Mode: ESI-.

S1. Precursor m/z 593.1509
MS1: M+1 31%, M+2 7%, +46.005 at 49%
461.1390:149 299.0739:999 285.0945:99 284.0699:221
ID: Ion formula probably C27H29O15-. A better scan would help confirm this. tR 46.6 min. CE 35.

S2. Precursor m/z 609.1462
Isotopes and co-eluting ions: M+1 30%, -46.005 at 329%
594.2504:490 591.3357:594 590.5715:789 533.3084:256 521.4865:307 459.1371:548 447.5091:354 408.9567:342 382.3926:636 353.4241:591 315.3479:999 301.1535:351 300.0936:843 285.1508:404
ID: Ion formula C27H29O16-; adduct and structure open. Some main peaks are unassigned, so the spectrum may be mixed. tR 46.5 min. CE 35.

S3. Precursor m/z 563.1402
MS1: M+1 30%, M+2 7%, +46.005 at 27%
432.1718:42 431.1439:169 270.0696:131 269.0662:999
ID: Likely formula C26H28O14 ([M-H]-, ion C26H27O14-). A better scan would help confirm this. Estimated probability 0.91. tR 46.1 min. CE 35.
Fragment ions: 269.0662 C12H13O7-

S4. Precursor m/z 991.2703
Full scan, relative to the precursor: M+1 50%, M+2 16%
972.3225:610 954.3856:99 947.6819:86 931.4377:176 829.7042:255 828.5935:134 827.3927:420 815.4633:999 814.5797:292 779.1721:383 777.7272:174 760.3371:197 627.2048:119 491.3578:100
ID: Ion formula probably C45H51O25-. A better scan would help confirm this. Some main peaks are unassigned, so the spectrum may be mixed. tR 46.4 min. CE 35.

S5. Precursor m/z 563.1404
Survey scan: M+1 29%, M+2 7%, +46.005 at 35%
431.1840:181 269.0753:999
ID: Ion formula probably C26H27O14-. A better scan would help confirm this. Some main peaks are unassigned, so the spectrum may be mixed. tR 46.4 min. CE 35.

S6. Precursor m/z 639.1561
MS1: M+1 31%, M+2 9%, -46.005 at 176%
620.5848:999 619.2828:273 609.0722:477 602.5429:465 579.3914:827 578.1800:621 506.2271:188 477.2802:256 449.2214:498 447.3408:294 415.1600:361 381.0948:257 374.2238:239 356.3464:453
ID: Ion formula C28H31O17-; adduct and structure open. Some main peaks are unassigned, so the spectrum may be mixed. tR 46.7 min. CE 35.

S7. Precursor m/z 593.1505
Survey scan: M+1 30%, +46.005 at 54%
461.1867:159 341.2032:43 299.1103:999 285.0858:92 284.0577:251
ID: Ion formula probably C27H29O15-. A better scan would help confirm this. tR 46.6 min. CE 35.

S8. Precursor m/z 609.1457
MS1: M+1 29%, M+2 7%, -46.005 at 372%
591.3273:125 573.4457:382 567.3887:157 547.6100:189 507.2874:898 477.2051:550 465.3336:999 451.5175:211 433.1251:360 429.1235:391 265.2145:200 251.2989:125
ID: Ion formula probably C27H29O16-. A better scan would help confirm this. Some main peaks are unassigned, so the spectrum may be mixed. tR 46.1 min. CE 35.

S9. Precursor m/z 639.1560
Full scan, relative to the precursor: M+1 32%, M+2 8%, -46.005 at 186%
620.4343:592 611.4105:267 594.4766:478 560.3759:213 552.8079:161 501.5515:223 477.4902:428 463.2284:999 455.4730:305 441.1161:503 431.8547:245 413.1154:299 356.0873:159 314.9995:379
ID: Ion formula probably C28H31O17-. Some main peaks are unassigned, so the spectrum may be mixed. tR 46.6 min. CE 35.

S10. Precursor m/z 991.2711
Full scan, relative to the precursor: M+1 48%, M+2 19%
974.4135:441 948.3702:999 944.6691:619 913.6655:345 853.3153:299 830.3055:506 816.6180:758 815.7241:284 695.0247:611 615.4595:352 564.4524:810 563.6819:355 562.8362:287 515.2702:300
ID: Ion formula probably C45H51O25-. Some main peaks are unassigned, so the spectrum may be mixed. tR 46.5 min. CE 35.

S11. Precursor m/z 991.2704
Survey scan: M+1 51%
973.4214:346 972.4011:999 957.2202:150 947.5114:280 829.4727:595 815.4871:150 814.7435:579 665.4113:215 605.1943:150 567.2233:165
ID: Ion formula probably C45H51O25-. Some main peaks are unassigned, so the spectrum may be mixed. tR 46.4 min. CE 35.

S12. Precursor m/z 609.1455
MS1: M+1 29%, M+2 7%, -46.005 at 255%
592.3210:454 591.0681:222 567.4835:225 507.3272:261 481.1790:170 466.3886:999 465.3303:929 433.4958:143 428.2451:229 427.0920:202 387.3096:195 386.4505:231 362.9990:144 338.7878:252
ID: Ion formula C27H29O16-; adduct and structure open. Some main peaks are unassigned, so the spectrum may be mixed. tR 46.3 min. CE 35.

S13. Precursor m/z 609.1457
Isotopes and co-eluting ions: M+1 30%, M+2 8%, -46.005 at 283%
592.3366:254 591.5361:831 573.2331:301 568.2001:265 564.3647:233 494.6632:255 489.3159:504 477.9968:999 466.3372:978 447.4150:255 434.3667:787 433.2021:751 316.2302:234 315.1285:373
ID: Ion formula probably C27H29O16-. Some main peaks are unassigned, so the spectrum may be mixed. tR 46.4 min. CE 35.

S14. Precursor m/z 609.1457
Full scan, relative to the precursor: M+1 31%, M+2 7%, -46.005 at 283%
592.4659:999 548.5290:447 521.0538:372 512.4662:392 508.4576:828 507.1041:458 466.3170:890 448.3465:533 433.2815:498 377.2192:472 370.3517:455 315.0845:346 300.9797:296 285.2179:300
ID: Ion formula C27H29O16-; adduct and structure open. A better scan would help confirm this. Some main peaks are unassigned, so the spectrum may be mixed. tR 46.4 min. CE 35.

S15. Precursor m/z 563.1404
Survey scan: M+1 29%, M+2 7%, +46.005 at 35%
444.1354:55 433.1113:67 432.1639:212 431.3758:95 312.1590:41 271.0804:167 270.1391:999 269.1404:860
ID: Ion formula probably C26H27O14-. A better scan would help confirm this. tR 46.5 min. CE 35.

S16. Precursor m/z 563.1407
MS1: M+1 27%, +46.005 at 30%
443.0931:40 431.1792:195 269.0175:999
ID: Ion formula probably C26H27O14-. A better scan would help confirm this. tR 46.5 min. CE 35.

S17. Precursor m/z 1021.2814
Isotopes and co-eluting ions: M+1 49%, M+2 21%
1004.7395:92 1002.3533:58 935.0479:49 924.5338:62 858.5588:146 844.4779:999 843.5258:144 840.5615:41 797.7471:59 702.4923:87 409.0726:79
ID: Ion formula probably C46H53O26-. A better scan would help confirm this. Some main peaks are unassigned, so the spectrum may be mixed. tR 46.7 min. CE 35.

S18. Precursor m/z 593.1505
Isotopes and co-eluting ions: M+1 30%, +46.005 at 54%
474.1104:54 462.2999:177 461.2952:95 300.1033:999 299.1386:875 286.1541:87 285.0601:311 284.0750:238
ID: Ion formula probably C27H29O15-. A better scan would help confirm this. tR 46.7 min. CE 35.

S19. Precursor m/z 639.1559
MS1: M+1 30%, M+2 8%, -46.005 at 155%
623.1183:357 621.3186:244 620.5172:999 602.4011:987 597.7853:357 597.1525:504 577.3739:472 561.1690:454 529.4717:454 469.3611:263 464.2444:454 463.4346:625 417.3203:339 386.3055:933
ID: Ion formula C28H31O17-; adduct and structure open. Some main peaks are unassigned, so the spectrum may be mixed. tR 46.7 min. CE 35.

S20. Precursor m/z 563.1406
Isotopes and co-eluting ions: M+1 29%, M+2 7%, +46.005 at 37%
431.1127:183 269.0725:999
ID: Ion formula probably C26H27O14-. A better scan would help confirm this. Some main peaks are unassigned, so the spectrum may be mixed. tR 46.5 min. CE 35.

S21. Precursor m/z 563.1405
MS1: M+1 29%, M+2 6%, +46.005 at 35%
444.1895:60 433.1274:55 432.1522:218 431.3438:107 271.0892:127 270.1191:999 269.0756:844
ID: Ion formula probably C26H27O14-. A better scan would help confirm this. Some main peaks are unassigned, so the spectrum may be mixed. tR 46.4 min. CE 35.

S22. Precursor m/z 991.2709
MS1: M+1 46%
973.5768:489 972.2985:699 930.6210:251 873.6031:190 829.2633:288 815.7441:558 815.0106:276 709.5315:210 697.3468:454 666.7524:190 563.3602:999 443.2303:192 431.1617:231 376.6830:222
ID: Ion formula probably C45H51O25-. A better scan would help confirm this. Some main peaks are unassigned, so the spectrum may be mixed. tR 46.5 min. CE 35.

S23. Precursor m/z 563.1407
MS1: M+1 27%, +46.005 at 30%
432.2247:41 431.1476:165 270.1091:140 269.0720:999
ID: Ion formula probably C26H27O14-. A better scan would help confirm this. Some main peaks are unassigned, so the spectrum may be mixed. tR 46.5 min. CE 35.

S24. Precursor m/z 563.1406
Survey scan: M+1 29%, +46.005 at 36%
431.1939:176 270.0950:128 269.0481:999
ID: Ion formula probably C26H27O14-. A better scan would help confirm this. tR 46.6 min. CE 35.

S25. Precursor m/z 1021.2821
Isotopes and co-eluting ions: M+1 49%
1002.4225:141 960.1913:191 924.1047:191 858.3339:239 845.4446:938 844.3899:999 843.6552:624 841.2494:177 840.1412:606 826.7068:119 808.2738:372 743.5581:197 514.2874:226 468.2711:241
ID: Ion formula probably C46H53O26-. A better scan would help confirm this. Some main peaks are unassigned, so the spectrum may be mixed. tR 46.7 min. CE 35.

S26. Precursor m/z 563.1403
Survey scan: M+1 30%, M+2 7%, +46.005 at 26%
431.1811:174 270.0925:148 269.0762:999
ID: Ion formula probably C26H27O14-. A better scan would help confirm this. Some main peaks are unassigned, so the spectrum may be mixed. tR 46.0 min. CE 35.

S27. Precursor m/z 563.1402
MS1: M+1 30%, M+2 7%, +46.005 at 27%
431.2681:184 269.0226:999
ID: Ion formula C26H27O14-; adduct and structure open. A better scan would help confirm this. tR 46.1 min. CE 35.

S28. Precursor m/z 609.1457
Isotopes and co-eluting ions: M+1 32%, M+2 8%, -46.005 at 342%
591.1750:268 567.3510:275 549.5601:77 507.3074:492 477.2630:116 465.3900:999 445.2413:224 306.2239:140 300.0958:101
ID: Ion formula probably C27H29O16-. Some main peaks are unassigned, so the spectrum may be mixed. tR 46.1 min. CE 35.

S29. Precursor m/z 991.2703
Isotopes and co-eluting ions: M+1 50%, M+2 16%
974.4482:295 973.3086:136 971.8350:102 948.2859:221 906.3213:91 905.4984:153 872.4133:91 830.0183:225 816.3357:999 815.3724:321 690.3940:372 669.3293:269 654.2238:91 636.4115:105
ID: Ion formula probably C45H51O25-. A better scan would help confirm this. Some main peaks are unassigned, so the spectrum may be mixed. tR 46.4 min. CE 35.

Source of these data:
Listed for the study as a whole: Petroselinum crispum, blank sample
Mass spectrometer: LTQ-FT (Thermo Fisher Scientific)
Sample metadata: organism: Petroselinum crispum; tissue: shoot; treatment: greenhouse grown; cultivar: Paramount
Dataset: LC-MS analysis of parsley
Accession: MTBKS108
